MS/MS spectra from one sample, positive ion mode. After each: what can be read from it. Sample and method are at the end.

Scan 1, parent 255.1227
	mz=95.0853 int=0.101 C7H11+
	mz=111.0440 int=0.116 C6H7O2+
	mz=115.0390 int=0.346 C5H7O3+
	mz=121.1013 int=0.103 C9H13+
	mz=123.0806 int=0.084
	mz=149.0962 int=0.140 C10H13O+
	mz=149.1326 int=0.088 C11H17+
	mz=167.1066 int=0.172 C10H15O2+
	mz=177.0913 int=0.128 C11H13O2+
	mz=195.1016 int=1.000 C11H15O3+
	mz=195.1380 int=0.199
	mz=202.0777 int=0.627
	mz=203.0822 int=0.109
	mz=205.1227 int=0.085
	mz=223.0967 int=0.307 C12H15O4+
	mz=223.1326 int=0.107
	mz=227.1280 int=0.143 C12H19O4+
	mz=255.1218 int=0.158 C13H19O5+ (precursor)
Ion C13H19O5+, likely [M+H]+ of C13H18O5; structure open. Retention time: 497 s.

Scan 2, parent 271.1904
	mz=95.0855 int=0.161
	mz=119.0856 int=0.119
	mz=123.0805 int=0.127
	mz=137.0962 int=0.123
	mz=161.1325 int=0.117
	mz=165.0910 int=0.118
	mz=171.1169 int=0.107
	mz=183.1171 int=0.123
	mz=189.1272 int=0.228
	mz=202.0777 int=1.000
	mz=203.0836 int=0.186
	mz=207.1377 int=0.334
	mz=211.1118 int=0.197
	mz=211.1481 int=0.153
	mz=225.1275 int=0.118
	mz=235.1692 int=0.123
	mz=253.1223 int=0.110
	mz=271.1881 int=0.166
Ion C15H27O4+, likely [M+H]+ of C15H26O4; structure open. Retention time: 497 s.

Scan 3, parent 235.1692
	mz=107.0853 int=0.152 C8H11+
	mz=119.0855 int=0.170 C9H11+
	mz=121.1011 int=0.172 C9H13+
	mz=123.0111 int=0.172
	mz=133.1013 int=0.234 C10H13+
	mz=147.1168 int=0.168 C11H15+
	mz=159.1168 int=0.170 C12H15+
	mz=161.0962 int=0.157 C11H13O+
	mz=175.0754 int=0.235
	mz=175.1118 int=0.350 C12H15O+
	mz=175.1481 int=0.159 C13H19+
	mz=189.1638 int=0.172 C14H21+
	mz=202.0777 int=1.000
	mz=203.0832 int=0.218
	mz=203.1064 int=0.152
	mz=217.1224 int=0.168
	mz=217.1586 int=0.281 C15H21O+
	mz=235.1691 int=0.779 C15H23O2+ (precursor)
The ion is C15H23O2+. Retention time: 498 s.

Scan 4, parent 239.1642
	mz=85.0647 int=0.121 C5H9O+
	mz=95.0854 int=0.129 C7H11+
	mz=109.1013 int=0.157 C8H13+
	mz=123.0804 int=0.241
	mz=133.1013 int=0.153 C10H13+
	mz=137.0961 int=0.143 C9H13O+
	mz=161.1324 int=0.123 C12H17+
	mz=165.0910 int=0.120 C10H13O2+
	mz=179.1067 int=0.307 C11H15O2+
	mz=179.1430 int=0.171 C12H19O+
	mz=193.1586 int=0.130 C13H21O+
	mz=202.0777 int=1.000
	mz=203.0825 int=0.184
	mz=207.1016 int=0.183
	mz=207.1379 int=0.673 C13H19O2+
	mz=221.0963 int=0.135
	mz=221.1534 int=0.267 C14H21O2+
	mz=239.1643 int=0.800 C14H23O3+ (precursor)
The ion is C14H23O3+. Retention time: 498 s.

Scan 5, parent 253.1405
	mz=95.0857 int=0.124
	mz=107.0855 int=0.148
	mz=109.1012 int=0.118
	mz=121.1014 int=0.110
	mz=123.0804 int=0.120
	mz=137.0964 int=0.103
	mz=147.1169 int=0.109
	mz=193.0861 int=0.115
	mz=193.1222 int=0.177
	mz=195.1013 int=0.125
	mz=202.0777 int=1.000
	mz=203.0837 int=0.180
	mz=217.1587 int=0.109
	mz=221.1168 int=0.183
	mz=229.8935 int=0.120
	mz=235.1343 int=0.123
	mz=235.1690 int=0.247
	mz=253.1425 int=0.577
Small ions: 109.1012 C8H13+, 95.0857 C7H11+. No confident formula. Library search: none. Retention time: 499 s.

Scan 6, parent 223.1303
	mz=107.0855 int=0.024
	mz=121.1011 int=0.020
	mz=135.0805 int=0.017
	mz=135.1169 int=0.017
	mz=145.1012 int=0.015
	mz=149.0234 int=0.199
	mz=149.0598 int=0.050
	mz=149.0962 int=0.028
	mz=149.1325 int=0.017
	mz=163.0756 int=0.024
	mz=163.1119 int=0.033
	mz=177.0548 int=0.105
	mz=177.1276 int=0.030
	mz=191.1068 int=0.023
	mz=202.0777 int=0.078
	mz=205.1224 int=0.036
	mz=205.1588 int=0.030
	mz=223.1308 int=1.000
The ion is C11H20NaO3+. Another ion of the same compound would help confirm this. Retention time: 500 s.

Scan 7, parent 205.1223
	mz=85.0284 int=0.048 C4H5O2+
	mz=107.0855 int=0.043 C8H11+
	mz=121.1011 int=0.076 C9H13+
	mz=131.0854 int=0.081 C10H11+
	mz=145.0646 int=0.064 C10H9O+
	mz=145.1011 int=0.214 C11H13+
	mz=149.0596 int=0.095 C9H9O2+
	mz=149.0961 int=0.045 C10H13O+
	mz=159.0807 int=0.044 C11H11O+
	mz=159.1168 int=0.157 C12H15+
	mz=163.0752 int=0.049 C10H11O2+
	mz=163.1116 int=0.071 C11H15O+
	mz=177.0910 int=0.061 C11H13O2+
	mz=177.1272 int=0.111 C12H17O+
	mz=187.1119 int=0.095 C13H15O+
	mz=187.1480 int=0.041
	mz=202.0777 int=0.325
	mz=205.1222 int=1.000 C13H17O2+ (precursor)
The ion is C13H17O2+. Retention time: 500 s.

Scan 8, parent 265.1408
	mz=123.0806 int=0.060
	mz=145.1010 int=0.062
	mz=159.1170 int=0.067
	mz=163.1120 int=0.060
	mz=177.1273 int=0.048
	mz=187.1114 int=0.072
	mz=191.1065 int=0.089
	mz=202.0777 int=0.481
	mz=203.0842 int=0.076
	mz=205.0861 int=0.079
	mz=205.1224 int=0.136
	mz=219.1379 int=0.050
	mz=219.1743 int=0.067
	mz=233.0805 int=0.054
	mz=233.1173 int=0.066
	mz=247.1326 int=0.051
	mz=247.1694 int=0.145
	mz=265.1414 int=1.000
No confident formula. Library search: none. Retention time: 501 s.

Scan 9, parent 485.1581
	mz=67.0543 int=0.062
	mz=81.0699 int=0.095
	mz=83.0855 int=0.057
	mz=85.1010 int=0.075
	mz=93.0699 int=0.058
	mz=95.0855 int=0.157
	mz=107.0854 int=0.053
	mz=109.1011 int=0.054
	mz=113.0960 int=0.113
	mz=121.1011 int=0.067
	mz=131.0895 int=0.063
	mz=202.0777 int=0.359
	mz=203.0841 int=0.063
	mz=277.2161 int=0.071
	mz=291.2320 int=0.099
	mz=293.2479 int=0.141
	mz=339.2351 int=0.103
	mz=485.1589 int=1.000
Small ions: 121.1011 C9H13+, 113.0960 C7H13O+, 109.1011 C8H13+, 107.0854 C8H11+, 95.0855 C7H11+, 93.0699 C7H9+, 85.1010 C6H13+, 83.0855 C6H11+, 81.0699 C6H9+, 67.0543 C5H7+. No confident formula. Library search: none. Retention time: 501 s.

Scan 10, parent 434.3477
	mz=73.0284 int=0.038
	mz=75.0440 int=0.156 C3H7O2+
	mz=202.0777 int=0.267
	mz=203.0810 int=0.062
	mz=270.2798 int=0.047 C17H36NO+
	mz=288.2896 int=1.000 C17H38NO2+
	mz=434.3479 int=0.911 C23H48NO6+ (precursor)
The ion is C23H48NO6+. A better scan would help confirm this. Retention time: 502 s.

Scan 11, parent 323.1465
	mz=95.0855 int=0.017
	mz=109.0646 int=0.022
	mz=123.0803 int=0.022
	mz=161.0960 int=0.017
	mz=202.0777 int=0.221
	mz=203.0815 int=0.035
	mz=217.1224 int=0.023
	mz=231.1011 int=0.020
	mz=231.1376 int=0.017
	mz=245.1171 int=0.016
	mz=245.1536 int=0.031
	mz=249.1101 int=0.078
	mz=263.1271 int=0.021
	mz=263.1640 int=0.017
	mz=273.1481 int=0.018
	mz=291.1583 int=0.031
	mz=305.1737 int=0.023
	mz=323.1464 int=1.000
Best ion formula, uncertain: C15H24NaO6+. Another ion of the same compound would help confirm this. Retention time: 503 s.

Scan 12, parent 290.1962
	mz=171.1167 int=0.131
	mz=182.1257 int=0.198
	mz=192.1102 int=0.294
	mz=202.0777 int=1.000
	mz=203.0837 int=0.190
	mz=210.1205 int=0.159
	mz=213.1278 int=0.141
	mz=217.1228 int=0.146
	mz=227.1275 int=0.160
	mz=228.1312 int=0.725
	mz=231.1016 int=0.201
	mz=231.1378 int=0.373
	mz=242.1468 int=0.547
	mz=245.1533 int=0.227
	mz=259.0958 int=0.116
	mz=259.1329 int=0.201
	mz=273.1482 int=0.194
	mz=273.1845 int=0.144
Best ion formula, uncertain: C14H28NO5+. Much of the strong signal is not assigned to this ion. Retention time: 505 s.

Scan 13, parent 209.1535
	mz=81.0698 int=0.049 C6H9+
	mz=83.0492 int=0.054 C5H7O+
	mz=93.0699 int=0.060 C7H9+
	mz=95.0855 int=0.043 C7H11+
	mz=107.0856 int=0.057 C8H11+
	mz=111.0441 int=0.087 C6H7O2+
	mz=121.1012 int=0.073 C9H13+
	mz=135.1169 int=0.095 C10H15+
	mz=145.1012 int=0.038 C11H13+
	mz=149.0961 int=0.075 C10H13O+
	mz=149.1323 int=0.042 C11H17+
	mz=153.1275 int=0.090 C10H17O+
	mz=163.1118 int=0.091 C11H15O+
	mz=181.1223 int=0.059 C11H17O2+
	mz=191.1068 int=0.097
	mz=191.1428 int=0.040 C13H19O+
	mz=202.0777 int=0.186
	mz=209.1536 int=1.000 C13H21O2+ (precursor)
The ion is C13H21O2+. Retention time: 506 s.

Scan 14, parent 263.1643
	mz=121.1013 int=0.072 C9H13+
	mz=123.0804 int=0.066
	mz=133.1012 int=0.069 C10H13+
	mz=161.0959 int=0.102 C11H13O+
	mz=175.1116 int=0.076 C12H15O+
	mz=185.0961 int=0.064 C13H13O+
	mz=189.0915 int=0.088 C12H13O2+
	mz=202.0777 int=0.560
	mz=203.0830 int=0.078
	mz=203.1067 int=0.231 C13H15O2+
	mz=203.1427 int=0.103 C14H19O+
	mz=217.1222 int=0.077 C14H17O2+
	mz=231.1020 int=0.098
	mz=231.1383 int=0.077 C15H19O2+
	mz=235.1694 int=0.166 C15H23O2+
	mz=245.1176 int=0.094
	mz=245.1534 int=0.193 C16H21O2+
	mz=263.1638 int=1.000 C16H23O3+ (precursor)
Ion C16H23O3+, likely [M+H]+ of C16H22O3; structure open. Retention time: 506 s.

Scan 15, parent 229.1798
	mz=69.0698 int=0.151 C5H9+
	mz=81.0699 int=0.276 C6H9+
	mz=83.0855 int=0.312 C6H11+
	mz=95.0855 int=0.431 C7H11+
	mz=97.1010 int=0.088 C7H13+
	mz=109.1011 int=0.377 C8H13+
	mz=123.1168 int=0.097 C9H15+
	mz=133.1012 int=0.106 C10H13+
	mz=135.1168 int=0.087 C10H15+
	mz=147.1168 int=0.092 C11H15+
	mz=151.1117 int=0.084 C10H15O+
	mz=165.1637 int=0.229 C12H21+
	mz=169.1010 int=0.101
	mz=175.1482 int=0.208 C13H19+
	mz=183.1168 int=0.087
	mz=201.1275 int=0.103
	mz=202.0777 int=0.560
	mz=229.1797 int=1.000 C13H25O3+ (precursor)
Ion C13H25O3+, likely [M+H]+ of C13H24O3; structure open. Retention time: 506 s.

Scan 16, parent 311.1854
	mz=95.0491 int=0.157 C6H7O+
	mz=95.0856 int=0.108 C7H11+
	mz=121.1014 int=0.109 C9H13+
	mz=123.0805 int=0.132
	mz=163.1113 int=0.133 C11H15O+
	mz=201.1277 int=0.136 C14H17O+
	mz=202.0777 int=0.929
	mz=203.0828 int=0.133
	mz=205.1223 int=0.214 C13H17O2+
	mz=219.1382 int=0.150 C14H19O2+
	mz=233.1535 int=0.132 C15H21O2+
	mz=237.1488 int=0.431 C14H21O3+
	mz=247.1329 int=1.000 C15H19O3+
	mz=251.1435 int=0.105
	mz=251.1634 int=0.110 C15H23O3+
	mz=279.1589 int=0.648 C16H23O4+
	mz=293.2098 int=0.145
	mz=311.1835 int=0.390 C17H27O5+ (precursor)
Ion C17H27O5+, likely [M+H]+ of C17H26O5; structure open. Retention time: 507 s.

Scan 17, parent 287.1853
	mz=81.0698 int=0.254 C6H9+
	mz=95.0855 int=0.199 C7H11+
	mz=125.0597 int=0.205 C7H9O2+
	mz=135.1168 int=0.208 C10H15+
	mz=149.1324 int=0.137 C11H17+
	mz=159.1169 int=0.434 C12H15+
	mz=177.1273 int=1.000 C12H17O+
	mz=181.1585 int=0.107 C12H21O+
	mz=202.0777 int=0.633
	mz=205.1222 int=0.200 C13H17O2+
	mz=209.1535 int=0.845 C13H21O2+
	mz=227.1063 int=0.129
	mz=227.1423 int=0.106
	mz=237.1485 int=0.150 C14H21O3+
	mz=241.1584 int=0.102
	mz=255.1587 int=0.470 C14H23O4+
	mz=269.1532 int=0.121
	mz=269.2664 int=0.115
Best ion formula, uncertain: C15H27O5+. Retention time: 509 s.

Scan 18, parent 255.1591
	mz=95.0855 int=0.315 C7H11+
	mz=107.0855 int=0.233 C8H11+
	mz=109.1012 int=0.273 C8H13+
	mz=111.0440 int=0.355 C6H7O2+
	mz=121.1013 int=0.214 C9H13+
	mz=125.0598 int=0.512 C7H9O2+
	mz=135.1169 int=0.207 C10H15+
	mz=159.1169 int=0.250 C12H15+
	mz=177.1274 int=0.594 C12H17O+
	mz=181.1588 int=0.461 C12H21O+
	mz=191.1796 int=0.201
	mz=202.0777 int=1.000
	mz=205.1226 int=0.252 C13H17O2+
	mz=209.1533 int=0.272 C13H21O2+
	mz=223.1330 int=0.274 C13H19O3+
	mz=237.1490 int=0.397 C14H21O3+
	mz=237.1849 int=0.555
	mz=255.1590 int=0.620 C14H23O4+ (precursor)
The ion is C14H23O4+. Retention time: 509 s.

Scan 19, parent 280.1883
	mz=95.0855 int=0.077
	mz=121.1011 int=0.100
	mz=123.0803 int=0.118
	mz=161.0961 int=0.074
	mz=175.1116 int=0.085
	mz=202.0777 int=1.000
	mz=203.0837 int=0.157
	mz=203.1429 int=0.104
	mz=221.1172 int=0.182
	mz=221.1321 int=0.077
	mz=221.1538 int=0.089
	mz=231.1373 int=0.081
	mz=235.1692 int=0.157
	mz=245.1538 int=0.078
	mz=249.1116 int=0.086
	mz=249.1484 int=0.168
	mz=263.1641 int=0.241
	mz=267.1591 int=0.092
The ion is C14H27NNaO3+. Another ion of the same compound would help confirm this. Much of the strong signal is not assigned to this ion. Retention time: 509 s.

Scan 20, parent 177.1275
	mz=79.0542 int=0.041 C6H7+
	mz=81.0699 int=0.077 C6H9+
	mz=93.0699 int=0.087 C7H9+
	mz=107.0855 int=0.079 C8H11+
	mz=117.0699 int=0.051 C9H9+
	mz=119.0857 int=0.041 C9H11+
	mz=121.0648 int=0.035 C8H9O+
	mz=121.1011 int=0.096 C9H13+
	mz=131.0857 int=0.071 C10H11+
	mz=133.1013 int=0.073 C10H13+
	mz=135.0806 int=0.042 C9H11O+
	mz=135.1169 int=0.077 C10H15+
	mz=149.0234 int=0.513
	mz=149.0961 int=0.089 C10H13O+
	mz=149.1326 int=0.056 C11H17+
	mz=159.0805 int=0.046
	mz=159.1169 int=0.212 C12H15+
	mz=177.1275 int=1.000 C12H17O+ (precursor)
The ion is C12H17O+. Retention time: 509 s.

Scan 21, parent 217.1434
	mz=55.0542 int=0.070 C4H7+
	mz=67.0542 int=0.044 C5H7+
	mz=69.0335 int=0.034
	mz=81.0699 int=0.032
	mz=83.0855 int=0.148 C6H11+
	mz=93.0699 int=0.047 C7H9+
	mz=97.1011 int=0.529 C7H13+
	mz=107.0855 int=0.194 C8H11+
	mz=125.0961 int=0.886 C8H13O+
	mz=135.0805 int=0.164 C9H11O+
	mz=153.0910 int=0.181 C9H13O2+
	mz=157.1223 int=0.110 C9H17O2+
	mz=171.1016 int=0.041 C9H15O3+
	mz=185.1172 int=0.046 C10H17O3+
	mz=202.0777 int=0.045
	mz=203.1278 int=1.000 C10H19O4+
[M+H]+ of C11H20O4, probably Dimethyl azelate, COC(=O)CCCCCCCC(=O)OC. Class: Fatty Acyls. Retention time: 511 s.
Chance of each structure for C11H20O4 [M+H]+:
  0.71 Dimethyl azelate, COC(=O)CCCCCCCC(=O)OC
  0.04 10-Methoxy-10-oxodecanoic acid, COC(=O)CCCCCCCCC(=O)O
  0.25 none of these

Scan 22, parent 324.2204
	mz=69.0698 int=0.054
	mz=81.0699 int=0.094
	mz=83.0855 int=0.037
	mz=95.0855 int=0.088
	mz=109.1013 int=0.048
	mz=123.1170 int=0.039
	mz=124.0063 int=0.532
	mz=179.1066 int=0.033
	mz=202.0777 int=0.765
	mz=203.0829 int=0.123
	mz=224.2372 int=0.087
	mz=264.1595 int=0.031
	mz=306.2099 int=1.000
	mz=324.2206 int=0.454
Losses from the precursor: H2O to 306.2099. Small ions: 95.0855 C7H11+, 81.0699 C6H9+, 69.0698 C5H9+. No confident formula. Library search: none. Retention time: 511 s.

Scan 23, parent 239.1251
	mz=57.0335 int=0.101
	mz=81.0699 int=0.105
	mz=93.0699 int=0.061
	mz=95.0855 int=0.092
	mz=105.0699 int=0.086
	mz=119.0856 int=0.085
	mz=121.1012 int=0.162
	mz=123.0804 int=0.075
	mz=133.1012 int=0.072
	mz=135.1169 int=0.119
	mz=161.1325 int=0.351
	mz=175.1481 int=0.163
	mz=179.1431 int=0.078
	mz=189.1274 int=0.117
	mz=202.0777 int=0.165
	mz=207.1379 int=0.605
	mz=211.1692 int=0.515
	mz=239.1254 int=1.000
Best ion formula, uncertain: C11H20NaO4+. Retention time: 512 s.

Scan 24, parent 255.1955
	mz=95.0854 int=0.244 C7H11+
	mz=107.0855 int=0.186 C8H11+
	mz=109.1011 int=0.335 C8H13+
	mz=111.0440 int=0.488 C6H7O2+
	mz=121.1012 int=0.255 C9H13+
	mz=135.1168 int=0.237 C10H15+
	mz=139.0753 int=0.514 C8H11O2+
	mz=159.1169 int=0.346 C12H15+
	mz=177.1274 int=0.834 C12H17O+
	mz=177.1638 int=0.171 C13H21+
	mz=179.1432 int=0.218 C12H19O+
	mz=191.1795 int=0.588 C14H23+
	mz=202.0777 int=0.447
	mz=205.1223 int=0.223
	mz=209.1534 int=0.189 C13H21O2+
	mz=219.1743 int=0.361 C15H23O+
	mz=223.1329 int=0.631
	mz=237.1848 int=1.000 C15H25O2+
Ion C15H27O3+, likely [M+H]+ of C15H26O3; structure open. Retention time: 512 s.

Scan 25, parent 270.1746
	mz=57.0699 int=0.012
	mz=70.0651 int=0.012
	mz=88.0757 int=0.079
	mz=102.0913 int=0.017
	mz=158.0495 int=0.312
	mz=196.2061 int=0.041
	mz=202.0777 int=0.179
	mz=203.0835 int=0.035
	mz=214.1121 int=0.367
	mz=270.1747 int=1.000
Losses from the precursor: C4H8 to 214.1121. No confident formula. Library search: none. Retention time: 512 s.

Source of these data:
Listed for the study as a whole: Synechococcus, environmental samples
MS platform: Orbitrap Exploris 480
Method: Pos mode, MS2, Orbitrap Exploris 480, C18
Material: DOM extract with low algal extract (5 ug)
Project: DOM Interlab Ring Trial LCMS - Lab 26
